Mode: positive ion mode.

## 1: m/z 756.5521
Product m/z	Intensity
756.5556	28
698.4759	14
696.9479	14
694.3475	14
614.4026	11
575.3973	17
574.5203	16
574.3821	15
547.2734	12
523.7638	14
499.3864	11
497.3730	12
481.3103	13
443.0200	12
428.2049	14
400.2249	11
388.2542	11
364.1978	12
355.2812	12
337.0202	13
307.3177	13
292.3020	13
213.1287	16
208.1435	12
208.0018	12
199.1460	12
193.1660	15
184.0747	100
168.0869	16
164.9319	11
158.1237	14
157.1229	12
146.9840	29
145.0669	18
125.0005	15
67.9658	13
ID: Likely the lipid PC 34:3 (C42H78NO8P, [M+H]+). (p = 0.74). Retention time: 7.8 min.

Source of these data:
Organism or sample type: Mus musculus
Mass spectrometer: maXis
Study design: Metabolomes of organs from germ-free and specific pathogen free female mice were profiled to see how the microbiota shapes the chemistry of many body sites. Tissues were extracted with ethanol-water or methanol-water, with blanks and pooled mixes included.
Genotype: specific pathogen free
Sex: female
Method: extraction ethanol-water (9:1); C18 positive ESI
Extract: ethanol-water (9:1)
Health: healthy
Project: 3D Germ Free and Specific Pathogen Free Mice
Tags: mouse
